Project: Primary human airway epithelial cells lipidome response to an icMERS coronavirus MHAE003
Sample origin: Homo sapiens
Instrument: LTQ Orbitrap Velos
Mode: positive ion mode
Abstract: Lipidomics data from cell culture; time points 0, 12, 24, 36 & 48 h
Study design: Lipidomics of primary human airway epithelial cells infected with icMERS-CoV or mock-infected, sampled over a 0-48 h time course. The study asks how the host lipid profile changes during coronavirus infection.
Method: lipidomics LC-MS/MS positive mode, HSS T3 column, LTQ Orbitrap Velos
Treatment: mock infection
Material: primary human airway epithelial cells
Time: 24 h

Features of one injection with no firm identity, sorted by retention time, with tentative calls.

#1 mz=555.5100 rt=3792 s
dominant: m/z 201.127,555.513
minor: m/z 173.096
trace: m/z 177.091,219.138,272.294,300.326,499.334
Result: Candidate ion formulas, none certain: C38H67O2+, score 0.60; C33H67N2O4+, score 0.25. Under C38H67O2+: assigned ions: 219.138 C14H19O2+, 201.127 C14H17O+, 173.096 C12H13O+.

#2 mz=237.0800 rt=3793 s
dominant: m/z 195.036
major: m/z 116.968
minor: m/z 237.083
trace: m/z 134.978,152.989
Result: Likely calcium adduct ion: CaC8H21O3S+.

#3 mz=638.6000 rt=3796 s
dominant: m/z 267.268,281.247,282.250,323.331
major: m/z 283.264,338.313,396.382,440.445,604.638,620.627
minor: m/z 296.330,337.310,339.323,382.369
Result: No annotation.

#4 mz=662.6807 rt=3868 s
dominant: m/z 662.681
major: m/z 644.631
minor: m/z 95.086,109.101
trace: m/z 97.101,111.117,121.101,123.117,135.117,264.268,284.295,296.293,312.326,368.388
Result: Likely inorganic or metal-containing ion. This scan alone may not settle the call.

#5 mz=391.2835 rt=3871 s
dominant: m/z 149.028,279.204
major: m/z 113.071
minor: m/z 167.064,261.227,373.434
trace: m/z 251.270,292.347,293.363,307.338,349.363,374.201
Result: Tentative composition C24H39O4+. Some main peaks are unassigned, so the spectrum may be mixed.

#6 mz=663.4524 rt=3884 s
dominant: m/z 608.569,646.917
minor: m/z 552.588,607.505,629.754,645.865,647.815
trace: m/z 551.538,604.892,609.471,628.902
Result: Ion formula C42H64O4P+; adduct and structure open. This scan alone may not settle the call. Some main peaks are unassigned, so the spectrum may be mixed.

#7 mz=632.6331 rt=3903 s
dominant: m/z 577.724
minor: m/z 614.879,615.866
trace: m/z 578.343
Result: Ion formula C42H82NO2+; adduct and structure open. This scan alone may not settle the call.

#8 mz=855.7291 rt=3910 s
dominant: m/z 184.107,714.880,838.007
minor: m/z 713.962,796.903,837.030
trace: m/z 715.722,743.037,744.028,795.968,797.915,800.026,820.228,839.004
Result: Tentative composition C50H100N2O6P+. Some main peaks are unassigned, so the spectrum may be mixed.

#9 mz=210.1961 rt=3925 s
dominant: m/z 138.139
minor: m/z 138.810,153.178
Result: Ion formula C12H24N3+; adduct and structure open. This scan alone may not settle the call. Some main peaks are unassigned, so the spectrum may be mixed.

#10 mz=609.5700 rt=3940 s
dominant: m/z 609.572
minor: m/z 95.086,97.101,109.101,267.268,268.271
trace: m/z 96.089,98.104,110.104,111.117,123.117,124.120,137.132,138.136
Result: Tentative composition C39H75O4+. The selected precursor is its M+2 isotope peak.

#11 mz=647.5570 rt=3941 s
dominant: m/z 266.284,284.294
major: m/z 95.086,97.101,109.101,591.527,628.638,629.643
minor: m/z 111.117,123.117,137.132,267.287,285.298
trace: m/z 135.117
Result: Ion C39H76NaO5+, likely [M+Na]+ of C39H76O5; structure open.

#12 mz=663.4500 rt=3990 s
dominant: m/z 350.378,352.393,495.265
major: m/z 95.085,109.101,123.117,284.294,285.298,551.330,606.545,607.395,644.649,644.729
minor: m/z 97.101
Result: Tentative composition C42H64O4P+. This spectrum alone may not be enough to confirm it.

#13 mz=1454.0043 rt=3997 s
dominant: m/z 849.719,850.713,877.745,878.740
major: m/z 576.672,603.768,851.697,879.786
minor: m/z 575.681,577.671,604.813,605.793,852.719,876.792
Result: Tentative composition C79H146NaO17P2+. The selected precursor is its M+2 isotope peak.

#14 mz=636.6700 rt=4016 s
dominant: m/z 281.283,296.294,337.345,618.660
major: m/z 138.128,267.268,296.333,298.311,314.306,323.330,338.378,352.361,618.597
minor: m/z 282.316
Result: Mass differences fit H2O to 618.660. Fragments with one fitting formula: 138.128 C9H16N+.

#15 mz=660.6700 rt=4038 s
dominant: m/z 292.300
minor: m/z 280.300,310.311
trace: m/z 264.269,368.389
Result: Candidate ion formulas, none certain: C43H86N3O+, score 0.64. Top candidate: [M+H]+ of C43H85N3O. Under C43H86N3O+: fragment formulas: 310.311 C20H40NO+, 292.300 C20H38N+, 280.300 C19H38N+, 264.269 C18H34N+.

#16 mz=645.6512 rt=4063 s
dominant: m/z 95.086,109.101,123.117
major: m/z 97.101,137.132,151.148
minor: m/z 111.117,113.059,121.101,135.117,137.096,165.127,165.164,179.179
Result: Tentative composition C44H85O2+.
Annotated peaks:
  m/z 95.086 C7H11+
  m/z 97.101 C7H13+
  m/z 109.101 C8H13+
  m/z 111.117 C8H15+
  m/z 113.059 C6H9O2+
  m/z 121.101 C9H13+
  m/z 123.117 C9H15+
  m/z 135.117 C10H15+
  m/z 137.096 C9H13O+
  m/z 137.132 C10H17+
  m/z 151.148 C11H19+
  m/z 165.127 C11H17O+
  m/z 165.164 C12H21+
  m/z 179.179 C13H23+

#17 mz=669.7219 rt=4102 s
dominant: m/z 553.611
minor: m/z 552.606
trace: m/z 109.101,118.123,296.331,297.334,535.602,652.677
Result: Likely inorganic or metal-containing ion.

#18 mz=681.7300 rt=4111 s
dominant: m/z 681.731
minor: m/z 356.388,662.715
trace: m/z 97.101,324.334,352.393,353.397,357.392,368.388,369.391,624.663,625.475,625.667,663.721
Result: Mass differences fit H2O to 663.721. Fragments with one fitting formula: 97.101 C7H13+.

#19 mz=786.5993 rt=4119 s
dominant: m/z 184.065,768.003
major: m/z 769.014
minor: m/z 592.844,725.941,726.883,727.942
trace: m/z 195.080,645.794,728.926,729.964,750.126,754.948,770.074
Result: Tentative composition C44H85NO8P+.

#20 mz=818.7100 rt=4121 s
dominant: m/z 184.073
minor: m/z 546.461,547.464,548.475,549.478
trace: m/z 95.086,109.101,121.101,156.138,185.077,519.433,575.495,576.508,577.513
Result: A weak lead: SM 41:1;O2, C46H93N2O6P, [M+NH4]+.
Annotated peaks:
  m/z 95.086 C7H11+
  m/z 121.101 C9H13+
  m/z 184.073 C5H15NO4P+
  m/z 549.478 C30H66N2O4P+

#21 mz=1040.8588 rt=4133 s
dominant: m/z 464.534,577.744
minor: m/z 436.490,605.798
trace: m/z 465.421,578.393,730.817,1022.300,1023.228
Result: Tentative composition C68H114NO6+. This scan alone may not settle the call.

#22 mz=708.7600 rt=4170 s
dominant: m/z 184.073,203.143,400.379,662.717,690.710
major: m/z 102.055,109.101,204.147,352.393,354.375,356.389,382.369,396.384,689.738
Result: Mass differences fit C2H6O to 662.717. Fragments with one fitting formula: 109.101 C8H13+, 102.055 C4H8NO2+.

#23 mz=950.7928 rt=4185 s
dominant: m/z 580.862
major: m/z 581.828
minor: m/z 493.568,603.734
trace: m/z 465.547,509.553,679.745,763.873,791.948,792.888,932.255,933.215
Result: Tentative composition C57H108NO9+. This scan alone may not settle the call. Some main peaks are unassigned, so the spectrum may be mixed.

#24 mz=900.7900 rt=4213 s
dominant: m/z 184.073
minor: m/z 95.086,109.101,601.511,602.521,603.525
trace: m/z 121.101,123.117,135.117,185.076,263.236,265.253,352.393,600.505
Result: Fragments with one fitting formula: 135.117 C10H15+, 123.117 C9H15+, 121.101 C9H13+, 109.101 C8H13+, 95.086 C7H11+.

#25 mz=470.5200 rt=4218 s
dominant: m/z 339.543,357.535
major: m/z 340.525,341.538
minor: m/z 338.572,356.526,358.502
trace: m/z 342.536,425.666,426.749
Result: Tentative composition C31H66NO+. The selected precursor is its M+2 isotope peak.

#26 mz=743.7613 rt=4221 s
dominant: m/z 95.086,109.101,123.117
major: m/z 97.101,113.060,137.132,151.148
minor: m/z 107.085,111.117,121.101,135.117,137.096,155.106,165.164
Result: Candidate ion formulas, none certain: C51H99O2+, score 0.77. Top candidate: [M+H]+ of C51H98O2. Under C51H99O2+: assigned ions: 165.164 C12H21+, 155.106 C9H15O2+, 151.148 C11H19+, 137.132 C10H17+, 137.096 C9H13O+, 135.117 C10H15+, 123.117 C9H15+, 121.101 C9H13+, 113.060 C6H9O2+, 111.117 C8H15+, 109.101 C8H13+, 107.085 C8H11+, 97.101 C7H13+, 95.086 C7H11+.

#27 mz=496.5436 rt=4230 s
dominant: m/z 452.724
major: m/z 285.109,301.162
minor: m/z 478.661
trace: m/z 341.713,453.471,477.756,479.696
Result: Ion formula C33H70NO+; adduct and structure open. This scan alone may not settle the call.

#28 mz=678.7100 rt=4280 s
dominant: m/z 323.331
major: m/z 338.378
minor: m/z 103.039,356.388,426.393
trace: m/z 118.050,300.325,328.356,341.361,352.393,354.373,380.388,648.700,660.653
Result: Tentative composition C45H92NO2+.
Annotated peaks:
  m/z 300.325 C19H42NO+
  m/z 323.331 C22H43O+
  m/z 328.356 C21H46NO+
  m/z 338.378 C23H48N+
  m/z 352.393 C24H50N+
  m/z 356.388 C23H50NO+
  m/z 380.388 C25H50NO+
  m/z 648.700 C44H90NO+

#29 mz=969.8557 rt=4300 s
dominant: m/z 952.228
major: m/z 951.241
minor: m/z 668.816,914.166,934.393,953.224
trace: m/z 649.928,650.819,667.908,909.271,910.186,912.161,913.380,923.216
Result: Tentative composition C61H113N2O6+. This ion alone may not settle the call. Some main peaks are unassigned, so the spectrum may be mixed.
